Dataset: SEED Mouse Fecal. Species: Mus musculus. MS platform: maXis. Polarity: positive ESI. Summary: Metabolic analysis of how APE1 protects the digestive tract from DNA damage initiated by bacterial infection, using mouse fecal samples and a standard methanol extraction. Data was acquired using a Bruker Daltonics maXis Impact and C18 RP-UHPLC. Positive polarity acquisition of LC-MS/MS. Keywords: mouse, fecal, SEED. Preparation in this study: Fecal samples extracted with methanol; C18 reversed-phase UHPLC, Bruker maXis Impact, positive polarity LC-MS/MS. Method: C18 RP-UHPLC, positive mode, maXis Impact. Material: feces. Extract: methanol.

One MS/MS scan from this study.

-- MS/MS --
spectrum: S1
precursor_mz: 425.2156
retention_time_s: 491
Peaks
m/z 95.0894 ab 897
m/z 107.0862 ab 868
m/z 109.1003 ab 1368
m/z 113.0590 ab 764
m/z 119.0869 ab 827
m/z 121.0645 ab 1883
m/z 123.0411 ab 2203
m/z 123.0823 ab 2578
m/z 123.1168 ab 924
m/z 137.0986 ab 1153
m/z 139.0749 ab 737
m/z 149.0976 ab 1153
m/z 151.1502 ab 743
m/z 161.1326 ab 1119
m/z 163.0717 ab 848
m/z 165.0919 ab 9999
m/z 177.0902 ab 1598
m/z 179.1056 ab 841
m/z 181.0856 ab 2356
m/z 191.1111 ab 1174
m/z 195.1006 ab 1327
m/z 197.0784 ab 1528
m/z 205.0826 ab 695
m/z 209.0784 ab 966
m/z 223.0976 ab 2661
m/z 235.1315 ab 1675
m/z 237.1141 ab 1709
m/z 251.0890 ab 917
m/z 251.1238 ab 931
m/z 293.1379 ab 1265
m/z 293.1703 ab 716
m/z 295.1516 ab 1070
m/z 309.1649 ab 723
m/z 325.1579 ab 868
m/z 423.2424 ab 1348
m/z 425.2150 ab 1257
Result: Best ion formula, uncertain: C20H34NaO8+. This spectrum alone may not be enough to confirm it. (p = 0.51).
Peak formulas, by exact mass: 425.2150: C20H34NaO8+ (precursor); 293.1379: C14H22NaO5+; 237.1141: C13H17O4+; 235.1315: C12H20NaO3+; 223.0976: C12H15O4+; 195.1006: C9H16NaO3+; 181.0856: C8H14NaO3+; 179.1056: C9H16NaO2+; 177.0902: C9H14NaO2+; 165.0919: C10H13O2+; 151.1502: C11H19+; 149.0976: C10H13O+; 139.0749: C6H12NaO2+; 123.0823: C8H11O+; 119.0869: C9H11+; 113.0590: C4H10NaO2+; 107.0862: C8H11+
